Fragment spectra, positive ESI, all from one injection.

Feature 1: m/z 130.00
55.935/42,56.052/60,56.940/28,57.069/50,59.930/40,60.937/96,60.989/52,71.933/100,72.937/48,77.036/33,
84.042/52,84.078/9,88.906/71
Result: Likely inorganic or metal-containing ion. A better scan would help confirm this. Eluted at 3.8 min.

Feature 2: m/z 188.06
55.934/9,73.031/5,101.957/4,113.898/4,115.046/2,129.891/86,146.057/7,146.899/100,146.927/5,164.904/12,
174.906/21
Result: Likely inorganic or metal-containing ion. Eluted at 3.8 min.

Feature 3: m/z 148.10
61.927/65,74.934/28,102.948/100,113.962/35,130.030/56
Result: Likely inorganic or metal-containing ion. A better scan would help confirm this. Eluted at 3.8 min.

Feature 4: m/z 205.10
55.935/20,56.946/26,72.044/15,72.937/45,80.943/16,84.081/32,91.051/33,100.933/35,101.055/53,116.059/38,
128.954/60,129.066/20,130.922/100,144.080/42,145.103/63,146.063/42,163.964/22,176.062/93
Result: No confident match or formula. Eluted at 3.8 min.

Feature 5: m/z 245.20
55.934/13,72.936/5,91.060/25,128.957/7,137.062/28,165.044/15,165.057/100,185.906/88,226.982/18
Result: Likely inorganic or metal-containing ion. A better scan would help confirm this. Eluted at 3.8 min.

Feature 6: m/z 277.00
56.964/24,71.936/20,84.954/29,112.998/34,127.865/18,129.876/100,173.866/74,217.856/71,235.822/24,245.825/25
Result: Likely inorganic or metal-containing ion. Eluted at 3.8 min.

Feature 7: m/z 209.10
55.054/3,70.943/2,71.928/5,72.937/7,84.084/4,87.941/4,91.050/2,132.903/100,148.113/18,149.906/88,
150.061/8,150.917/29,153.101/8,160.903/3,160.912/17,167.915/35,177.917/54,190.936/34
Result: Likely inorganic or metal-containing ion. Eluted at 3.8 min.

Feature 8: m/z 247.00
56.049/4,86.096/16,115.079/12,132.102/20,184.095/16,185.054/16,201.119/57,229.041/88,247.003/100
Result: Likely inorganic or metal-containing ion. A better scan would help confirm this. Eluted at 3.8 min.

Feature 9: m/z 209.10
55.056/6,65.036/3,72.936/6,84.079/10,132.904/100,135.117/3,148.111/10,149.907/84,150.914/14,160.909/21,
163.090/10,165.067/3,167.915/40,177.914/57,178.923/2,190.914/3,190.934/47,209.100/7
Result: Likely inorganic or metal-containing ion. Eluted at 3.8 min.

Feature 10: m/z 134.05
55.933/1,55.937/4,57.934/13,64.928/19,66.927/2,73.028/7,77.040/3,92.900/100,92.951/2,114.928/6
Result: Likely inorganic or metal-containing ion. Eluted at 3.8 min.

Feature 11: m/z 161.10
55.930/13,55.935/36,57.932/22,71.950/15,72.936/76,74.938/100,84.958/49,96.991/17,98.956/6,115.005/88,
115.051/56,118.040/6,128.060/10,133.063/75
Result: Likely inorganic or metal-containing ion. A better scan would help confirm this. Eluted at 3.8 min.

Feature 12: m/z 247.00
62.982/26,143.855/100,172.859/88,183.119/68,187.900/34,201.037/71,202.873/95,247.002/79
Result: Likely inorganic or metal-containing ion. Eluted at 3.8 min.

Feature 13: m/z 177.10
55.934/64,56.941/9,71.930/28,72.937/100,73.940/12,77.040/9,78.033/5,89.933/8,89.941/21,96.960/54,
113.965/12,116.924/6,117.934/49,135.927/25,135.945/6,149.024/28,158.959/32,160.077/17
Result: Likely inorganic or metal-containing ion. Eluted at 3.7 min.

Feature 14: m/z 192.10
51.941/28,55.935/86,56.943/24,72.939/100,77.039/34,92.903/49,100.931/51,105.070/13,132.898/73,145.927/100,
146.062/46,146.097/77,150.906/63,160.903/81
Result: Likely inorganic or metal-containing ion. A better scan would help confirm this. Eluted at 3.8 min.

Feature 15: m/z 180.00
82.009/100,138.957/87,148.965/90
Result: Likely inorganic or metal-containing ion. A better scan would help confirm this. Eluted at 3.8 min.

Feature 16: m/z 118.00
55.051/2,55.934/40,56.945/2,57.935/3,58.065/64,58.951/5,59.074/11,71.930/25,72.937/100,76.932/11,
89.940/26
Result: Likely inorganic or metal-containing ion. Eluted at 3.8 min.

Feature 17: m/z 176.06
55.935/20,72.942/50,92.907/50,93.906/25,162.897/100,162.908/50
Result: Likely inorganic or metal-containing ion. A better scan would help confirm this. Eluted at 3.8 min.

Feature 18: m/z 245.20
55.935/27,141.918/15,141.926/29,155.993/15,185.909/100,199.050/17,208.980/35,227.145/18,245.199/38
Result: Likely inorganic or metal-containing ion. A better scan would help confirm this. Eluted at 3.8 min.

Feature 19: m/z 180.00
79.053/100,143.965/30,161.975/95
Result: Likely inorganic or metal-containing ion. A better scan would help confirm this. Eluted at 3.8 min.

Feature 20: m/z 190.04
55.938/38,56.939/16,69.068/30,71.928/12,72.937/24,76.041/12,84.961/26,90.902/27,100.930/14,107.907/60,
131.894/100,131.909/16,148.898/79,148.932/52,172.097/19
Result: Likely inorganic or metal-containing ion. Eluted at 3.8 min.

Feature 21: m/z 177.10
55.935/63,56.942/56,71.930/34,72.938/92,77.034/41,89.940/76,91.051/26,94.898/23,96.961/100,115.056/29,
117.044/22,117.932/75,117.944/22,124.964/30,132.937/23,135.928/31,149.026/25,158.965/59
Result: Likely inorganic or metal-containing ion. Eluted at 3.8 min.

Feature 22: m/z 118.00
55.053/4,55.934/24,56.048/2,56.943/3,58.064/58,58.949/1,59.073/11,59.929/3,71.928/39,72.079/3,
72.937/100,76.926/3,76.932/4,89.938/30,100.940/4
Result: Likely inorganic or metal-containing ion. Eluted at 3.7 min.

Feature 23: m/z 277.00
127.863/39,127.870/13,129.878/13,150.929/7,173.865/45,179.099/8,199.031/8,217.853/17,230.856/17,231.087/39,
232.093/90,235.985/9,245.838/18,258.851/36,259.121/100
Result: Likely inorganic or metal-containing ion. A better scan would help confirm this. Eluted at 3.8 min.

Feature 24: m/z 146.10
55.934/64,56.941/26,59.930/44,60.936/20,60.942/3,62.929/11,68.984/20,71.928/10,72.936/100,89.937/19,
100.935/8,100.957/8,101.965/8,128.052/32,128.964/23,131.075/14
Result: Likely inorganic or metal-containing ion. Eluted at 3.8 min.

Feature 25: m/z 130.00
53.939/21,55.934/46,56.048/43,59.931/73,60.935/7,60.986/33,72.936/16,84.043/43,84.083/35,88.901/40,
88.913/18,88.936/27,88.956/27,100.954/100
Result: Likely inorganic or metal-containing ion. Eluted at 3.8 min.

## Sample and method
Source: Mus musculus
Instrument: ABI Sciex 5600 TripleTOF
Material: serum
Genotype: wild type
Treatment: PCB126
Run details: chromatography: Reversed phase; ACQUITY UPLC BEH C18 (100 x 2.1mm,1.7um)
Title: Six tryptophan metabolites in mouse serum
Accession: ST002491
